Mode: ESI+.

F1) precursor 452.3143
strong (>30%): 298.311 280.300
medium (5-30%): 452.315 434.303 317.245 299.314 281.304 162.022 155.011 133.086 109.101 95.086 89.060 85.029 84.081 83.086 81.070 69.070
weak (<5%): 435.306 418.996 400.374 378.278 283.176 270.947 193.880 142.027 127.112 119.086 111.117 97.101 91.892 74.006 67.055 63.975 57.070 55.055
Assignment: Tentatively the lipid LPE O-17:1 (C22H46NO6P, [M+H]+). Confidence 0.60. Elutes at 5.5 min.
Peak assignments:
452.315 = C22H47NO6P+ precursor
434.303 = C22H45NO5P+
378.278 = C19H41NO4P+
298.311 = C19H40NO+
280.300 = C19H38N+
155.011 = C3H8O5P+
109.101 = C8H13+
97.101 = C7H13+
95.086 = C7H11+
85.029 = C4H5O2+
84.081 = C5H10N+
83.086 = C6H11+
81.070 = C6H9+
69.070 = C5H9+

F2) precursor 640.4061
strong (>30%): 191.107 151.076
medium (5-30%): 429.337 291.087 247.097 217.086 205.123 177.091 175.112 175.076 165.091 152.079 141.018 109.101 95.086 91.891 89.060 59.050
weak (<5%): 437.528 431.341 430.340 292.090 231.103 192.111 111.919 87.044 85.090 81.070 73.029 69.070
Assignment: Best ion formula, uncertain: C34H58NO10+. Confidence 0.66. Elutes at 5.6 min.
Structure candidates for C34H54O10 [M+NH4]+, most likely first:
Cc1c(OC2OC(C(=O)O)C(O)C(O)C2O)cc2c(c1C)OC(C)(CCCC(C)CCCC(C)CCCC(C)C(=O)O)CC2 (in silico), p=0.07
Cc1c(O)cc2c(c1C)OC(C)(CCCC(C)CCCC(C)CCCC(C)C(=O)OC1OC(C(=O)O)C(O)C(O)C1O)CC2 (in silico), p=0.03
something else, p=0.90
Peak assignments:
429.337 = C28H45O3+
291.087 = C15H15O6+
247.097 = C14H15O4+
217.086 = C13H13O3+
205.123 = C13H17O2+
191.107 = C12H15O2+
177.091 = C11H13O2+
175.112 = C12H15O+
175.076 = C11H11O2+
165.091 = C10H13O2+
151.076 = C9H11O2+
141.018 = C6H5O4+
109.101 = C8H13+
95.086 = C7H11+
87.044 = C4H7O2+
81.070 = C6H9+
69.070 = C5H9+
59.050 = C3H7O+

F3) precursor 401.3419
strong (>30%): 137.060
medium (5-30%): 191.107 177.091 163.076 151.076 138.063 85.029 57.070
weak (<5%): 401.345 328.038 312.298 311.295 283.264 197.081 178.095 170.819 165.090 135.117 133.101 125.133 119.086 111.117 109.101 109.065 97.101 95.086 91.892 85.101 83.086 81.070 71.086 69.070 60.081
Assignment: Best ion formula, uncertain: C27H45O2+. This scan alone may not settle the call. Confidence 0.80. Elutes at 5.5 min.
Structure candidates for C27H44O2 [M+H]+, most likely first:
2,8-dimethyl-2-(4,8,12-trimethyltridecyl)chromen-6-ol, Cc1cc(O)cc2c1OC(C)(CCCC(C)CCCC(C)CCCC(C)C)C=C2, p=0.27
something else, p=0.73
Peak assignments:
401.345 = C27H45O2+ precursor
191.107 = C12H15O2+
177.091 = C11H13O2+
163.076 = C10H11O2+
151.076 = C9H11O2+
137.060 = C8H9O2+
85.029 = C4H5O2+
69.070 = C5H9+
57.070 = C4H9+

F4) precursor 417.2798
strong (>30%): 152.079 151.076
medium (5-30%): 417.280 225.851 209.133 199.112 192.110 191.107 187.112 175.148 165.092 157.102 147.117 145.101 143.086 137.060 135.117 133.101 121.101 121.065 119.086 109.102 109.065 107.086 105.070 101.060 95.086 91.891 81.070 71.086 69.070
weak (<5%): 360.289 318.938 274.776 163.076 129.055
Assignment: By mass alone: 165.092 C10H13O2+, 157.102 C12H13+, 151.076 C9H11O2+, 147.117 C11H15+, 145.101 C11H13+, 143.086 C11H11+, 137.060 C8H9O2+, 135.117 C10H15+, 133.101 C10H13+, 121.101 C9H13+, 121.065 C8H9O+, 119.086 C9H11+, 109.102 C8H13+, 109.065 C7H9O+, 107.086 C8H11+, 105.070 C8H9+, 101.060 C5H9O2+, 95.086 C7H11+, 81.070 C6H9+, 71.086 C5H11+, 69.070 C5H9+. Elutes at 5.7 min.

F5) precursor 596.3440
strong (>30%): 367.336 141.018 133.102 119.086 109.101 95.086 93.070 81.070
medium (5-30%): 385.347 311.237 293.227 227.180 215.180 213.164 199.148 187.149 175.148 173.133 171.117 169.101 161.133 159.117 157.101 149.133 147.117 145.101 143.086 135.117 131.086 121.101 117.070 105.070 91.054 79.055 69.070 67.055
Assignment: C31H50NO10+; most likely C31H46O10 as [M+NH4]+. No structure assigned. This scan alone may not settle the call. Confidence 0.84. Elutes at 5.3 min.
Peak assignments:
385.347 = C27H45O+
367.336 = C27H43+
311.237 = C22H31O+
293.227 = C22H29+
227.180 = C17H23+
215.180 = C16H23+
213.164 = C16H21+
199.148 = C15H19+
187.149 = C14H19+
175.148 = C13H19+
173.133 = C13H17+
171.117 = C13H15+
169.101 = C13H13+
161.133 = C12H17+
159.117 = C12H15+
157.101 = C12H13+
149.133 = C11H17+
147.117 = C11H15+
145.101 = C11H13+
143.086 = C11H11+
141.018 = C6H5O4+
135.117 = C10H15+
133.102 = C10H13+
131.086 = C10H11+
121.101 = C9H13+
119.086 = C9H11+
117.070 = C9H9+
109.101 = C8H13+
105.070 = C8H9+
95.086 = C7H11+
93.070 = C7H9+
91.054 = C7H7+
81.070 = C6H9+
79.055 = C6H7+
69.070 = C5H9+
67.055 = C5H7+

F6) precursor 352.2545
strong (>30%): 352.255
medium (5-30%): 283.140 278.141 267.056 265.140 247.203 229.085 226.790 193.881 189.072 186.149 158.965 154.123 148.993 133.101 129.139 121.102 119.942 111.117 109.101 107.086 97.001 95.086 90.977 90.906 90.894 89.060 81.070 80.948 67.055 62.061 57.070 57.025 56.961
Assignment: By mass alone: 133.101 C10H13+, 121.102 C9H13+, 111.117 C8H15+, 109.101 C8H13+, 107.086 C8H11+, 95.086 C7H11+, 89.060 C4H9O2+, 81.070 C6H9+, 67.055 C5H7+, 62.061 C2H8NO+. Possible markers: 89.060 (polyethylene glycol unit). Elutes at 5.4 min.

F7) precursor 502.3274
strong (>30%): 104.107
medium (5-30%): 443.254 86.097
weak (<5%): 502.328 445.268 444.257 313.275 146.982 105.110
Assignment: C24H50NNaO6P+; most likely C24H50NO6P as [M+Na]+. No structure assigned. Class: Glycerophospholipids. Confidence 1.00. Elutes at 5.2 min.
Peak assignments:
502.328 = C24H50NNaO6P+ precursor
443.254 = C21H41NaO6P+
104.107 = C5H14NO+
86.097 = C5H12N+

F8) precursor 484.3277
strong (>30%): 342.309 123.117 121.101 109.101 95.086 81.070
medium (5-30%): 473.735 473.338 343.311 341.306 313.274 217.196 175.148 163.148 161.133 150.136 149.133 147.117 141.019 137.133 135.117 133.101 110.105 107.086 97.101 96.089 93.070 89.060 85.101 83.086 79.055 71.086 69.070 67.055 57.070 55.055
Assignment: C26H46NO7+; most likely C26H42O7 as [M+NH4]+. No structure assigned. Confidence 0.81. Elutes at 5.4 min.
Peak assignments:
341.306 = C21H41O3+
313.274 = C19H37O3+
217.196 = C16H25+
175.148 = C13H19+
163.148 = C12H19+
161.133 = C12H17+
149.133 = C11H17+
147.117 = C11H15+
141.019 = C6H5O4+
137.133 = C10H17+
135.117 = C10H15+
133.101 = C10H13+
123.117 = C9H15+
121.101 = C9H13+
109.101 = C8H13+
107.086 = C8H11+
97.101 = C7H13+
95.086 = C7H11+
93.070 = C7H9+
85.101 = C6H13+
83.086 = C6H11+
81.070 = C6H9+
79.055 = C6H7+
71.086 = C5H11+
69.070 = C5H9+
67.055 = C5H7+
57.070 = C4H9+
55.055 = C4H7+

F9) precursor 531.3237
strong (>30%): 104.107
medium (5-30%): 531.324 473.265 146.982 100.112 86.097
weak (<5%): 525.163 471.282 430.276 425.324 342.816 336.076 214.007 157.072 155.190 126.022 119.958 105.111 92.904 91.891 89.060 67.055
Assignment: By mass alone: 104.107 C5H14NO+, 100.112 C6H14N+, 86.097 C5H12N+. Possible markers: 104.107 (choline), 86.097 (leucine or isoleucine immonium). Elutes at 5.3 min.

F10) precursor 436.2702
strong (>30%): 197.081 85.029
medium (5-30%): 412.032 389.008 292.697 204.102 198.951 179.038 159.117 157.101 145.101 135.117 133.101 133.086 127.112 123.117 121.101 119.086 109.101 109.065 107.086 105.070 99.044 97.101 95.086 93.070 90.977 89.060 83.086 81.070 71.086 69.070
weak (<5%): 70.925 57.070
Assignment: Best ion formula, uncertain: C24H38NO6+. Confidence 0.80. Elutes at 5.5 min.
Peak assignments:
204.102 = C12H14NO2+
197.081 = C10H13O4+
159.117 = C12H15+
157.101 = C12H13+
145.101 = C11H13+
135.117 = C10H15+
133.101 = C10H13+
127.112 = C8H15O+
123.117 = C9H15+
121.101 = C9H13+
119.086 = C9H11+
109.101 = C8H13+
109.065 = C7H9O+
107.086 = C8H11+
105.070 = C8H9+
99.044 = C5H7O2+
97.101 = C7H13+
95.086 = C7H11+
93.070 = C7H9+
85.029 = C4H5O2+
83.086 = C6H11+
81.070 = C6H9+
71.086 = C5H11+
69.070 = C5H9+
57.070 = C4H9+

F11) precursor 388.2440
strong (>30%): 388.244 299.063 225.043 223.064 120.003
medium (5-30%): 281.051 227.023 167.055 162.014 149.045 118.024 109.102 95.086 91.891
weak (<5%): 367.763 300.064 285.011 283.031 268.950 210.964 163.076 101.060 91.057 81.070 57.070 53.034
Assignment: Reads as siloxane background ion. Confidence 0.95. Elutes at 5.6 min.

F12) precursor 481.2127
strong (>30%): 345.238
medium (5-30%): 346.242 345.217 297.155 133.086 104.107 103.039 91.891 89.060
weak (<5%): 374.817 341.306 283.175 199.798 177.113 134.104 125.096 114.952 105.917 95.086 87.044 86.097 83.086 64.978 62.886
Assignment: By mass alone: 133.086 C6H13O3+, 104.107 C5H14NO+, 103.039 C4H7O3+, 89.060 C4H9O2+. Possible markers: 89.060 (polyethylene glycol unit). Elutes at 5.8 min.

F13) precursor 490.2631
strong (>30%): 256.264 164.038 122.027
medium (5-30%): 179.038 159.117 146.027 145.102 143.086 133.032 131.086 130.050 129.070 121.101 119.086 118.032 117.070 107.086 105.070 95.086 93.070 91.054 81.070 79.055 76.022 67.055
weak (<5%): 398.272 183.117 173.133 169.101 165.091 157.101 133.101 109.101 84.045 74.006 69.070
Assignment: Formula candidates: C27H40NO5S+ (score 0.85, explains 100%). Under C27H40NO5S+: fragment formulas: 256.264 C16H34NO+, 179.038 C6H11O4S+, 164.038 C5H10NO3S+, 159.117 C12H15+, 146.027 C5H8NO2S+, 145.102 C11H13+, 143.086 C11H11+, 133.032 C5H9O2S+, 131.086 C10H11+, 130.050 C5H8NO3+, 129.070 C10H9+, 122.027 C3H8NO2S+, 121.101 C9H13+, 119.086 C9H11+, 118.032 C4H8NOS+, 117.070 C9H9+, 107.086 C8H11+, 105.070 C8H9+, 95.086 C7H11+, 93.070 C7H9+, 91.054 C7H7+, 81.070 C6H9+, 79.055 C6H7+, 76.022 C2H6NS+, 74.006 C2H4NS+, 67.055 C5H7+. Elutes at 5.4 min.

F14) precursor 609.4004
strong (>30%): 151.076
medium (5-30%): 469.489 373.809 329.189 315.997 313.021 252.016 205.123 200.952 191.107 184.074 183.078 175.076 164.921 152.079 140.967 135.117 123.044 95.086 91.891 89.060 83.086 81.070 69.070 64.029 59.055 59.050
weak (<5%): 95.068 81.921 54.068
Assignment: Best ion formula, uncertain: C34H57O9+. Confidence 0.79. Elutes at 5.7 min.
Peak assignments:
205.123 = C13H17O2+
191.107 = C12H15O2+
184.074 = C9H12O4+•
175.076 = C11H11O2+
151.076 = C9H11O2+
140.967 = CHO8+
135.117 = C10H15+
123.044 = C7H7O2+
95.086 = C7H11+
83.086 = C6H11+
81.070 = C6H9+
69.070 = C5H9+
59.050 = C3H7O+

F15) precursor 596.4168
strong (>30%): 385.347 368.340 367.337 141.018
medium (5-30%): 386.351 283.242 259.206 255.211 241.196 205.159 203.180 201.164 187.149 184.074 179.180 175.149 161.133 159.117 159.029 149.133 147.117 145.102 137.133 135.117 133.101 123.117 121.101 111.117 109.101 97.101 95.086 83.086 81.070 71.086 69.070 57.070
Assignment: C33H58NO8+; most likely C33H54O8 as [M+NH4]+. No structure assigned. Confidence 0.72. Elutes at 5.4 min.
Peak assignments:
385.347 = C27H45O+
367.337 = C27H43+
283.242 = C21H31+
259.206 = C18H27O+
255.211 = C19H27+
241.196 = C18H25+
205.159 = C14H21O+
203.180 = C15H23+
201.164 = C15H21+
187.149 = C14H19+
184.074 = C9H12O4+•
179.180 = C13H23+
175.149 = C13H19+
161.133 = C12H17+
159.117 = C12H15+
159.029 = C6H7O5+
149.133 = C11H17+
147.117 = C11H15+
145.102 = C11H13+
141.018 = C6H5O4+
137.133 = C10H17+
135.117 = C10H15+
133.101 = C10H13+
123.117 = C9H15+
121.101 = C9H13+
111.117 = C8H15+
109.101 = C8H13+
97.101 = C7H13+
95.086 = C7H11+
83.086 = C6H11+
81.070 = C6H9+
71.086 = C5H11+
69.070 = C5H9+
57.070 = C4H9+

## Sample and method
Species: Mus musculus
Acquired on: Q Exactive
Method: C18 positive mode DDA Q Exactive
Material: feces
Project: Maternal Infant Mouse Antibiotics
Accession: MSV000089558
